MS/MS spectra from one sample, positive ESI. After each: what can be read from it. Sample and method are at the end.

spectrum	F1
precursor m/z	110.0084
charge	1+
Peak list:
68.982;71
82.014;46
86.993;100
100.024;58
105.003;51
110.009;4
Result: Probably not a sample metabolite as such: magnesium adduct ion, MgC3H4NO2+. It comes off at 0.2 min.

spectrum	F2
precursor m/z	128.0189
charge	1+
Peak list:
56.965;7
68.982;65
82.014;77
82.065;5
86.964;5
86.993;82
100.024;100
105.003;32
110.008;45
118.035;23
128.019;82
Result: Probably not a sample metabolite as such: magnesium adduct ion, MgC3H6NO3+. It comes off at 0.2 min.

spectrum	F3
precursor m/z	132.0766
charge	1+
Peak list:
86.096;15
87.055;4
90.055;100 <C3H8NO2+>
114.066;3
132.077;60 <C4H10N3O2+ precursor>
Result: [M+H]+ of C4H9N3O2, probably Creatine, CN(CC(=O)O)C(=N)N. Likely class: Carboxylic acids and derivatives. It comes off at 0.3 min.
Chance of each structure for C4H9N3O2 [M+H]+: Creatine, CN(CC(=O)O)C(=N)N: 0.89; not listed: 0.11

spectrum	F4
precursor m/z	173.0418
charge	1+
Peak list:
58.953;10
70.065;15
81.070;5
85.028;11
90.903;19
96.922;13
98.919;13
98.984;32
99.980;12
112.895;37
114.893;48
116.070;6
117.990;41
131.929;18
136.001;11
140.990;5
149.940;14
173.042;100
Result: Formula: undetermined. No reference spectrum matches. It comes off at 0.3 min.

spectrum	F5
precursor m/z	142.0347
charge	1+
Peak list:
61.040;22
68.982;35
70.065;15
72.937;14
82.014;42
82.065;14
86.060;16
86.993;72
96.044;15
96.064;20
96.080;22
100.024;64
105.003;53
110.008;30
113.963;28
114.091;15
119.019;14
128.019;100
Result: Probably not a sample metabolite as such: magnesium adduct ion, MgC4H8NO3+. It comes off at 0.3 min.

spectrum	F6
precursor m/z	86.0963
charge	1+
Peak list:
53.002;2
56.050;1 <C3H6N+>
56.965;1
57.058;3
58.065;2 <C3H8N+>
68.049;1
69.033;8
69.070;16 <C5H9+>
71.073;1
86.096;100 <C5H12N+ precursor>
Result: Likely formula C5H11N ([M+H]+, ion C5H12N+). It comes off at 0.3 min.
Chance of each structure for C5H11N [M+H]+: pentan-2-imine, CCCC(C)=N: 0.05; Piperidine, C1CCNCC1: 0.05; 2-methylbutan-1-imine, CCC(C)C=N: 0.03; not listed: 0.87

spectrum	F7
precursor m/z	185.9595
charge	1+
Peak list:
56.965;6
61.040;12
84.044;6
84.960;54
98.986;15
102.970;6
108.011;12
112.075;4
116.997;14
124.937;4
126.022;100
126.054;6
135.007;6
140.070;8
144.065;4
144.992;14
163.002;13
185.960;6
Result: Formula: undetermined. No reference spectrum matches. It comes off at 0.3 min.

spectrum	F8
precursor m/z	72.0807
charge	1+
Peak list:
53.039;3
55.018;2
55.054;61 <C4H7+>
56.050;4 <C3H6N+>
57.057;17
72.081;100 <C4H10N+ precursor>
Result: The ion is C4H10N+. It comes off at 0.3 min.

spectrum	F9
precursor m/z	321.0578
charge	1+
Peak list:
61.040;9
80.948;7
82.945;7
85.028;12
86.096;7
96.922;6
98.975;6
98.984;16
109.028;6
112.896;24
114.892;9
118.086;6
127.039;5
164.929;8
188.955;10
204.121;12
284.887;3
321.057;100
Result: Fragments with one fitting formula: 127.039 C6H7O3+, 118.086 C5H12NO2+, 109.028 C6H5O2+, 86.096 C5H12N+, 85.028 C4H5O2+. Commonly read as 86.096 (leucine or isoleucine immonium), though other structures fit. Formula: undetermined. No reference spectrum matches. It comes off at 0.3 min.

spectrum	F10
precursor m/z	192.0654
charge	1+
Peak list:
86.096;3
98.096;4
118.065;3
119.030;3
121.064;3
128.049;3
132.044;3
136.996;20
146.060;100 <C9H8NO+>
146.096;5
150.935;8
155.007;7
164.070;3
164.106;3
168.946;5
174.054;6 <C10H8NO2+>
174.149;7
192.064;12 <C10H10NO3+ precursor>
Result: Likely formula C10H9NO3 ([M+H]+, ion C10H10NO3+). It comes off at 0.3 min.

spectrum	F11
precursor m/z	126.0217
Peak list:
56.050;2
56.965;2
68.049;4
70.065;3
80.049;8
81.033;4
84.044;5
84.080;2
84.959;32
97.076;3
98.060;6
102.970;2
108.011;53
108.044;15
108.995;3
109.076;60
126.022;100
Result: [M+H]+ of C2H7NO3S: Taurine, NCCS(=O)(=O)O. It comes off at 0.4 min.

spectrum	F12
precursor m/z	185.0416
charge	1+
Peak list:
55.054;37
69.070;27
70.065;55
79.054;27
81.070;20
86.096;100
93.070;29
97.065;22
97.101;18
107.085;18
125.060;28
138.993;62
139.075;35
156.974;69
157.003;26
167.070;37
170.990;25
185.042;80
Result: Fragments with one fitting formula: 55.054 C4H7+. Formula: undetermined. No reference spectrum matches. It comes off at 0.4 min.

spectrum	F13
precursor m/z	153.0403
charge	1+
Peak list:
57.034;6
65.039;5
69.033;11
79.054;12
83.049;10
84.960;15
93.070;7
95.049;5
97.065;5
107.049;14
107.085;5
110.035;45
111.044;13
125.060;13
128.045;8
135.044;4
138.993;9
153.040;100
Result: Likely formula C5H4N4O2 ([M+H]+, ion C5H5N4O2+). It comes off at 0.4 min.

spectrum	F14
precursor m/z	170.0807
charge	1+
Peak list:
70.065;9 <C4H8N+>
82.065;9 <C5H8N+>
92.049;40 <C6H6N+>
93.057;51 <C6H7N+•>
96.081;12 <C6H10N+>
101.019;23
110.060;19 <C6H8NO+>
119.030;66
124.076;36 <C7H10NO+>
124.086;10
128.070;9 <C6H10NO2+>
129.014;14
134.060;38 <C8H8NO+>
137.040;13
142.086;14 <C7H12NO2+>
147.025;63
152.070;100 <C8H10NO2+>
170.081;90 <C8H12NO3+ precursor>
Result: Likely formula C8H11NO3 ([M+H]+, ion C8H12NO3+). It comes off at 0.4 min.
Chance of each structure for C8H11NO3 [M+H]+: pyridoxine, Cc1ncc(CO)c(CO)c1O: 0.18; 1-pyridin-3-ylpropane-1,2,3-triol, OCC(O)C(O)c1cccnc1: 0.04; not listed: 0.78

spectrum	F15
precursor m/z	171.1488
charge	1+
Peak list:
55.054;36 <C4H7+>
69.070;16 <C5H9+>
72.044;91 <C3H6NO+>
72.081;25 <C4H10N+>
79.054;18 <C6H7+>
83.049;14 <C5H7O+>
83.085;29 <C6H11+>
89.071;77 <C3H9N2O+>
97.065;19 <C6H9O+>
98.984;13
100.076;14 <C5H10NO+>
111.044;27
112.895;39
125.059;27
125.070;15
138.993;17
153.054;22
171.149;100 <C9H19N2O+ precursor>
Result: Likely formula C9H18N2O ([M+H]+, ion C9H19N2O+). It comes off at 0.4 min.
Chance of each structure for C9H18N2O [M+H]+: 3-Cyclohexyl-1,1-dimethylurea, CN(C)C(=O)NC1CCCCC1: 0.15; not listed: 0.85

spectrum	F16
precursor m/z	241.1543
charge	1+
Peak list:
55.055;2 <C4H7+>
57.070;2 <C4H9+>
58.065;13 <C3H8N+ dimethyliminium>
61.040;37
67.054;3 <C5H7+>
69.070;2 <C5H9+>
70.065;4 <C4H8N+ pyrrolinium (proline/pyrrolidine immonium)>
81.070;4 <C6H9+>
84.044;5 <C4H6NO+>
84.081;8 <C5H10N+>
93.070;3 <C7H9+>
95.085;3 <C7H11+>
112.896;2
128.107;3 <C7H14NO+>
180.904;3
196.096;5 <C10H14NO3+>
198.996;7
241.154;100 <C12H21N2O3+ precursor>
Result: [M]+ of C12H21N2O3, probably N,N-dimethyl-prolyl-proline, C[N+]1(C)CCCC1C(=O)N1CCCC1C(=O)O. It comes off at 0.4 min.
Chance of each structure for C12H21N2O3 [M]+: N,N-dimethyl-prolyl-proline, C[N+]1(C)CCCC1C(=O)N1CCCC1C(=O)O: 0.72; not listed: 0.28

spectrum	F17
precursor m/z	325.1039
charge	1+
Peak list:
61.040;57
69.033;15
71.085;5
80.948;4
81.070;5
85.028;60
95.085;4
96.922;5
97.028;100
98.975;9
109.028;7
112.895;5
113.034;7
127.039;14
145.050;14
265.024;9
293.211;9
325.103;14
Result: Fragments with one fitting formula: 145.050 C6H9O4+, 127.039 C6H7O3+, 113.034 C4H5N2O2+, 109.028 C6H5O2+, 97.028 C5H5O2+, 85.028 C4H5O2+, 81.070 C6H9+, 69.033 C4H5O+. Formula: undetermined. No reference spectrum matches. It comes off at 0.4 min.

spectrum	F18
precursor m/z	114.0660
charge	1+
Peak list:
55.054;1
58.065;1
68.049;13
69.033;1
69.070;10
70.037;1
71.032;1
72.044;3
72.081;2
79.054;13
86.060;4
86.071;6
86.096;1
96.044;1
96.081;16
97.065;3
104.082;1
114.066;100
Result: The ion is C4H8N3O+. A better scan would help confirm this. It comes off at 0.4 min.

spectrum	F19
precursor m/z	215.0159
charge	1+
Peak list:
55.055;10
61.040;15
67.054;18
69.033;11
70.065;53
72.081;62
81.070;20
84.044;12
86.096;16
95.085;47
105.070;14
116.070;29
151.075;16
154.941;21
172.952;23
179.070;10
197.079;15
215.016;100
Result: Formula: undetermined. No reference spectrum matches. It comes off at 0.4 min.

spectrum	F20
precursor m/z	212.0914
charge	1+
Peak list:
70.065;47 <C4H8N+>
81.033;23 <C5H5O+>
84.044;23 <C4H6NO+>
84.081;27 <C5H10N+>
85.028;24 <C4H5O2+>
86.096;24
109.076;23
110.060;32 <C6H8NO+>
114.066;26
124.087;100
125.071;47
152.070;22 <C8H10NO2+>
166.086;34 <C9H12NO2+>
166.097;37
170.093;25
194.078;42
195.076;62
212.089;30
Result: Best ion formula, uncertain: C10H14NO4+. It comes off at 0.4 min.

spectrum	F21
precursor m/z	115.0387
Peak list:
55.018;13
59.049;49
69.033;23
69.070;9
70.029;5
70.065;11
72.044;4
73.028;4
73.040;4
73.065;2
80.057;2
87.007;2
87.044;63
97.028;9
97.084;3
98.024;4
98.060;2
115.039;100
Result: Mass differences fit H2O to 97.028, CO to 87.044, CH2O2 to 69.033, C2H4O2 to 55.018. Fragments with one fitting formula: 97.028 C5H5O2+, 87.044 C4H7O2+, 73.040 C2H5N2O+, 73.028 C3H5O2+, 70.029 C3H4NO+, 69.033 C4H5O+, 59.049 C3H7O+, 55.018 C3H3O+. Formula: undetermined. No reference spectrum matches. It comes off at 0.4 min.

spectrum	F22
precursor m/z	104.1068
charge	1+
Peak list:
56.050;1
58.065;14 <C3H8N+>
60.081;27 <C3H10N+>
61.011;1
69.033;1
86.060;1
87.044;3
104.107;100 <C5H14NO+ precursor>
Result: [M]+ of C5H14NO; a weak lead is Choline, C[N+](C)(C)CCO or something close to it. Likely class: Organonitrogen compounds. It comes off at 0.4 min.
Chance of each structure for C5H14NO [M]+: Choline, C[N+](C)(C)CCO: 0.47; not listed: 0.53

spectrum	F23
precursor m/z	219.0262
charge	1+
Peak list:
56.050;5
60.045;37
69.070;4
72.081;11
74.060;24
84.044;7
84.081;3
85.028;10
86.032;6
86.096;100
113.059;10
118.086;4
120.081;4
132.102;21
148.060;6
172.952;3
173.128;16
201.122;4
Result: Fragments with one fitting formula: 85.028 C4H5O2+, 84.044 C4H6NO+, 74.060 C3H8NO+, 60.045 C2H6NO+, 56.050 C3H6N+. Formula: undetermined. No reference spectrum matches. It comes off at 0.4 min.

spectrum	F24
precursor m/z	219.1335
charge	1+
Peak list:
56.050;6 <C3H6N+>
60.045;45 <C2H6NO+>
69.070;4
72.081;12 <C4H10N+>
74.060;27 <C3H8NO+>
84.044;7 <C4H6NO+>
85.028;12 <C4H5O2+>
86.032;6
86.096;100 <C5H12N+>
113.059;10 <C6H9O2+>
118.086;4 <C5H12NO2+>
120.081;6 <C8H10N+>
132.102;24 <C6H14NO2+>
148.060;7 <C5H10NO4+>
172.952;4
173.128;18 <C8H17N2O2+>
201.122;5
219.132;17 <C9H19N2O4+ precursor>
Result: Likely formula C9H18N2O4 ([M+H]+, ion C9H19N2O4+). Likely class: Carboxylic acids and derivatives. It comes off at 0.4 min.
Chance of each structure for C9H18N2O4 [M+H]+: Serylleucine, CC(C)CC(NC(=O)C(N)CO)C(=O)O: 0.30; Ser-Ile, CCC(C)C(NC(=O)C(N)CO)C(=O)O: 0.13; not listed: 0.57

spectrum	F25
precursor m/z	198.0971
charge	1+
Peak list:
69.034;32 <C4H5O+>
70.065;31 <C4H8N+>
72.081;25 <C4H10N+>
84.044;34 <C4H6NO+>
84.081;38 <C5H10N+>
85.028;100 <C4H5O2+>
86.060;26 <C4H8NO+>
100.112;38
110.071;48
124.076;42
127.039;42 <C6H7O3+>
145.049;27 <C6H9O4+>
152.070;68
152.106;47
170.080;26
170.117;30
180.063;30
180.099;24
Result: Best ion formula, uncertain: C6H16NO6+. A better scan would help confirm this. It comes off at 0.5 min.

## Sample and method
Organism: Mus musculus
Mass spectrometer: Q Exactive
Study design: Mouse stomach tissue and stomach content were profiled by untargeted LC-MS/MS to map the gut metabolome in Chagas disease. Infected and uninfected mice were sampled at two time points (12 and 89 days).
Material: stomach tissue
Method: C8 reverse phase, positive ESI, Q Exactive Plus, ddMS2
Project: Mice GIMap Stomach Positive
Accession: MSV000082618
